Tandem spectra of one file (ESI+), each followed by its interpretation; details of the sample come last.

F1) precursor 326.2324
strong (>30%): 67.0550 [C5H7+] 81.0705 [C6H9+] 95.0861 [C7H11+] 170.1174 [C9H16NO2+] 193.1226 [C12H17O2+] 290.2115 291.1955 308.2223 [C18H30NO3+ (loss of H2O)] 309.2064 [C18H29O4+ (loss of NH3)] 326.2323 [precursor]
Ion formula C18H32NO4+; adduct and structure open. (p = 1.00). CE 30.

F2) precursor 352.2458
strong (>30%): 352.2458 [precursor]
weak (<5%): 81.0192 [CH5O4+] 194.1155 [C9H17NNaO2+] 210.1101 [C9H17NNaO3+] 220.1309 [C11H19NNaO2+] 224.1261 [C10H19NNaO3+] 250.1407 264.1568 278.1724 334.2355 [C18H33NNaO3+ (loss of H2O)]
Ion formula C18H35NNaO4+; adduct and structure open. This ion alone may not settle the call. (p = 0.98). CE 30.

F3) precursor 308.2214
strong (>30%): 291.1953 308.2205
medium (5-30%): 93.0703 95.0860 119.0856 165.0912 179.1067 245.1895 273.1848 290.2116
Losses from the precursor: NH3 to 291.1953, H2O to 290.2116, H2O + NH3 to 273.1848. By mass alone: 119.0856 C9H11+, 95.0860 C7H11+, 93.0703 C7H9+. CE 30.

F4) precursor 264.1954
strong (>30%): 71.0862 [C5H11+] 99.0809 [C6H11O+] 149.0961 [C10H13O+] 151.1117 [C10H15O+] 219.1742 [C15H23O+ (loss of CH3NO)] 247.1691 264.1949 [precursor]
medium (5-30%): 95.0496 [C6H7O+] 107.0859 [C8H11+] 166.1227 [C10H16NO+ (loss of C6H10O)]
Ion formula C16H26NO2+; adduct and structure open. (p = 0.98). CE 30.

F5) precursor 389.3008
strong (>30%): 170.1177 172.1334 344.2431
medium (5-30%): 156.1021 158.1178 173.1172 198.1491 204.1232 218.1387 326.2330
Losses from the precursor: C2H7N to 344.2431. By mass alone: 172.1334 C9H18NO2+, 170.1177 C9H16NO2+, 158.1178 C8H16NO2+, 156.1021 C8H14NO2+. CE 30.

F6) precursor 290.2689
strong (>30%): 242.2477 290.2689 [precursor]
medium (5-30%): 56.0502 [C3H6N+] 57.0707 [C4H9+] 74.0606 [C3H8NO+] 88.0762 [C4H10NO+] 122.0814 [C4H12NO3+]
weak (<5%): 58.0659 [C3H8N+] 207.2261 272.2591 [C16H34NO2+ (loss of H2O)]
C16H36NO3+; most likely C16H35NO3 as [M+H]+. No structure assigned. (p = 0.88). CE 30.
Possible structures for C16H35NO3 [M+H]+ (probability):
  N,N-bis(2-hydroxyethyl)dodecan-1-amine oxide, CCCCCCCCCCCC[N+]([O-])(CCO)CCO: 0.49
  not listed: 0.51

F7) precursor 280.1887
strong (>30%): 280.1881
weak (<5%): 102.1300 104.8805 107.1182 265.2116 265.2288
Ion formula C14H27NNaO3+; adduct and structure open. This ion alone may not settle the call. CE 30.

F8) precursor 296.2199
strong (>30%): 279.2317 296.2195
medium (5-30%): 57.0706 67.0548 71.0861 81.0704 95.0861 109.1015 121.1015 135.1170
By mass alone: 95.0861 C7H11+, 81.0704 C6H9+, 71.0861 C5H11+, 67.0548 C5H7+. CE 30.

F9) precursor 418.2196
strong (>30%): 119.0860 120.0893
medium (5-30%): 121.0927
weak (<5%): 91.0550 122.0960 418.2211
By mass alone: 119.0860 C9H11+. Tentative formulas, best first: C19H36N3O3S2+ (score 0.23, explains 72%). CE 30.

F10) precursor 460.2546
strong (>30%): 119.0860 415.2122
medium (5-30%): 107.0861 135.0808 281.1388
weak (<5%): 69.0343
By mass alone: 135.0808 C9H11O+, 119.0860 C9H11+, 107.0861 C8H11+. CE 30.

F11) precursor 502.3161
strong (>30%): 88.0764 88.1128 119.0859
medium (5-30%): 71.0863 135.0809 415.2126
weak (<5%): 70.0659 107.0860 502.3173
Tentative formulas, best first: C29H44NO6+ (score 0.78, explains 80%). Under C29H44NO6+: fragment formulas: 415.2126 C24H31O6+, 135.0809 C9H11O+, 119.0859 C9H11+, 71.0863 C5H11+. CE 30.

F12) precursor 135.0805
strong (>30%): 107.0862 [C8H11+ (loss of CO)]
medium (5-30%): 91.0551 [C7H7+ (loss of C2H4O)] 105.0706 [C8H9+ (loss of CH2O)] 109.0654 [C7H9O+ (loss of C2H2)] 135.0810 [precursor]
weak (<5%): 79.0551 [C6H7+ (loss of C3H4O)] 119.0610
C9H11O+; most likely C9H10O as [M+H]+. No structure assigned. (p = 0.88). CE 30.
Possible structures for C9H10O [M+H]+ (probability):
  3,4-Dimethylbenzaldehyde, Cc1ccc(C=O)cc1C: 0.15
  2,4-Dimethylbenzaldehyde, Cc1ccc(C=O)c(C)c1: 0.07
  3,5-Dimethylbenzaldehyde, Cc1cc(C)cc(C=O)c1: 0.04
  not listed: 0.74

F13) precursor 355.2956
strong (>30%): 275.2005 292.2274 [C18H30NO2+ (loss of C2H9NO)] 293.2113 310.2378 [C18H32NO3+ (loss of C2H7N)] 355.2957 [precursor]
medium (5-30%): 113.0966 [C7H13O+] 128.1437 [C8H18N+] 194.1156 247.2058 [C17H27O+] 295.2745 [C18H35N2O+ (loss of C2H4O2)]
Tentative composition C20H39N2O3+. (p = 0.63). CE 30.

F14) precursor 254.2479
strong (>30%): 69.0707 [C5H9+] 81.0706 [C6H9+] 83.0863 [C6H11+] 97.1018 [C7H13+] 219.2111 [C16H27+ (loss of H2O + NH3)] 254.2481 [precursor]
medium (5-30%): 57.0707 [C4H9+] 95.0862 [C7H11+] 135.1171 [C10H15+] 237.2217 [C16H29O+ (loss of NH3)]
C16H32NO+; most likely C16H31NO as [M+H]+. No structure assigned. (p = 0.75). CE 30.

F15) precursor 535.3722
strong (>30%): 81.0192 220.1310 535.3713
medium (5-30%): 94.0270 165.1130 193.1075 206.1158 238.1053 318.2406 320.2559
By mass alone: 165.1130 C7H17O4+. CE 30.

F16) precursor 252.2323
strong (>30%): 67.0550 [C5H7+] 69.0707 [C5H9+] 81.0706 [C6H9+] 83.0862 [C6H11+] 95.0862 [C7H11+] 109.1017 [C8H13+] 133.1015 [C10H13+] 217.1954 [C16H25+ (loss of H2O + NH3)] 235.2059 [C16H27O+ (loss of NH3)] 252.2325 [precursor]
A weak lead: FA 16:2 amide, C16H29NO, [M+H]+. (p = 0.54). CE 30.

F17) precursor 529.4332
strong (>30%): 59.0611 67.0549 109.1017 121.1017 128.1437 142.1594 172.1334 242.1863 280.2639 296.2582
By mass alone: 172.1334 C9H18NO2+, 142.1594 C9H20N+, 128.1437 C8H18N+, 121.1017 C9H13+, 109.1017 C8H13+, 67.0549 C5H7+. Tentative formulas, best first: C28H57N4O5+ (score 0.16, explains 77%). CE 30.

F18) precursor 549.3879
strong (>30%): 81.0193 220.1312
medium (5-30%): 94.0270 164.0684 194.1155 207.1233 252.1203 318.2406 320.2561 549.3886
Tentative formulas, best first: C29H54N2NaO6+ (score 0.16, explains 91%). CE 30.

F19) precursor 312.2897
strong (>30%): 280.2638 [C18H34NO+ (loss of CH4O)] 312.2898 [precursor]
medium (5-30%): 55.0550 [C4H7+] 67.0550 [C5H7+] 69.0706 [C5H9+] 81.0706 [C6H9+] 83.0862 [C6H11+] 95.0862 [C7H11+] 97.1018 [C7H13+] 109.1017 [C8H13+]
C19H38NO2+; most likely C19H37NO2 as [M+H]+. No structure assigned. (p = 0.81). CE 30.

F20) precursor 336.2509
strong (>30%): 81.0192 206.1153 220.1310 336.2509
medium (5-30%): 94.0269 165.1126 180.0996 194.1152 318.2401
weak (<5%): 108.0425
By mass alone: 165.1126 C7H17O4+. Tentative formulas, best first: C18H35NNaO3+ (score 0.16, explains 77%). CE 30.

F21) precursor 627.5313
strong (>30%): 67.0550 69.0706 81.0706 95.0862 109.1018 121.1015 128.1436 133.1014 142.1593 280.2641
Tentative formulas, best first: C36H71N2O6+ (score 0.57, explains 80%). Under C36H71N2O6+: fragments: 280.2641 C18H34NO+, 142.1593 C9H20N+, 133.1014 C10H13+, 128.1436 C8H18N+, 121.1015 C9H13+, 109.1018 C8H13+, 95.0862 C7H11+, 81.0706 C6H9+, 69.0706 C5H9+, 67.0550 C5H7+. CE 30.

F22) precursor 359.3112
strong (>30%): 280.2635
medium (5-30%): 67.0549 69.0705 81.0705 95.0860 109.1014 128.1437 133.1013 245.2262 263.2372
By mass alone: 133.1013 C10H13+, 128.1437 C8H18N+, 109.1014 C8H13+, 95.0860 C7H11+, 81.0705 C6H9+, 69.0705 C5H9+, 67.0549 C5H7+. CE 30.

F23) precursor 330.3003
strong (>30%): 69.0706 [C5H9+] 263.2374 [C18H31O+ (loss of CH9NO2)] 280.2637 [C18H34NO+ (loss of CH6O2)] 312.2898
medium (5-30%): 81.0706 [C6H9+] 83.0863 [C6H11+] 95.0862 [C7H11+] 97.1017 [C7H13+] 109.1017 [C8H13+] 245.2267 [C18H29+ (loss of CH11NO3)]
Ion formula C19H40NO3+; adduct and structure open. (p = 0.99). CE 30.

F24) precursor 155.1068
strong (>30%): 67.0550 [C5H7+ (loss of C4H8O2)]
medium (5-30%): 55.0550 [C4H7+] 81.0706 [C6H9+ (loss of C3H6O2)] 83.0863 [C6H11+ (loss of C3H4O2)] 109.1017 [C8H13+ (loss of CH2O2)]
weak (<5%): 57.0343 59.0500 [C3H7O+ (loss of C6H8O)] 91.0549 [C7H7+ (loss of C2H8O2)] 95.0862 111.0810
C9H15O2+; most likely C9H14O2 as [M+H]+. No structure assigned. (p = 0.83). CE 30.

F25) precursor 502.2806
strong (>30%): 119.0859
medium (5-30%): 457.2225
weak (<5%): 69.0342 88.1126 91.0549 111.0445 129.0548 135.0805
Tentative formulas, best first: C28H40NO7+ (score 0.82, explains 97%). Under C28H40NO7+: main product ions: 457.2225 C26H33O7+, 135.0805 C9H11O+, 119.0859 C9H11+, 88.1126 C5H14N+. CE 30.

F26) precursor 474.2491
strong (>30%): 119.0858 [C9H11+]
medium (5-30%): 59.0611 135.0805 [C9H11O+] 457.2220
weak (<5%): 69.0342 91.0548 107.0859 111.0444 129.0549 189.0762
C26H36NO7+; most likely C26H32O7 as [M+NH4]+. No structure assigned. (p = 0.75). CE 30.
Possible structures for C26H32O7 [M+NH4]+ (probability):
  CC(=O)OCC(O)C1OC(c2ccc(C)c(C)c2)OC2COC(c3ccc(C)c(C)c3)OC21 (in silico): 0.14
  not listed: 0.86

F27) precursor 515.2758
strong (>30%): 59.0612 [C2H7N2+]
Tentative composition C28H39N2O7+. This ion alone may not settle the call. (p = 0.74). CE 30.

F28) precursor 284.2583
strong (>30%): 57.0708 [C4H9+] 69.0708 [C5H9+] 71.0864 [C5H11+] 81.0708 [C6H9+] 83.0864 [C6H11+] 95.0863 [C7H11+] 97.1020 [C7H13+] 109.1019 [C8H13+] 249.2221 [C17H29O+ (loss of H2O + NH3)] 284.2592 [precursor]
Tentative composition C17H34NO2+. (p = 0.82). CE 30.

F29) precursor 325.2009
strong (>30%): 209.1173 [C12H17O3+] 237.1120 [C13H17O4+ (loss of C5H12O)] 269.1383
medium (5-30%): 57.0706 [C4H9+] 111.0445 [C6H7O2+] 153.0550 [C8H9O3+] 181.0495 [C9H9O4+] 191.1068 [C12H15O2+] 293.1747 325.2006 [precursor]
C18H29O5+; most likely C18H28O5 as [M+H]+. No structure assigned. (p = 0.84). CE 30.

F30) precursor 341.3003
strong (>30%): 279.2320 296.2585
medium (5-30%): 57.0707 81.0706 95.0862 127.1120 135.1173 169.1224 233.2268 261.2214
By mass alone: 135.1173 C10H15+, 127.1120 C8H15O+, 95.0862 C7H11+, 81.0706 C6H9+. CE 30.

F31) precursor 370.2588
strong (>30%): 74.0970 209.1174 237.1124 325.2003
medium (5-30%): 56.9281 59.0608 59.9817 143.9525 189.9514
By mass alone: 74.0970 C4H12N+, 59.0608 C2H7N2+. CE 30.

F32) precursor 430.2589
strong (>30%): 133.0650 [C9H9O+] 251.1278 [C14H19O4+]
medium (5-30%): 119.0858 [C9H11+]
weak (<5%): 120.0893
Tentative composition C25H36NO5+. (p = 0.66). CE 30.

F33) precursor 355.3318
strong (>30%): 59.0611 [C2H7N2+] 60.0815 [C3H10N+]
medium (5-30%): 60.0645 296.2584
weak (<5%): 60.0582 279.2326
Tentative composition C21H43N2O2+. This spectrum alone may not be enough to confirm it. (p = 0.54). CE 30.

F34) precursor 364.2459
strong (>30%): 236.1259 [C11H19NNaO3+] 250.1417 [C12H21NNaO3+]
medium (5-30%): 94.0270 [C3H5NNaO+] 332.2198 364.2463 [precursor]
weak (<5%): 69.0455 81.0193 264.1574
Tentative composition C19H35NNaO4+. This ion alone may not settle the call. (p = 0.90). CE 30.
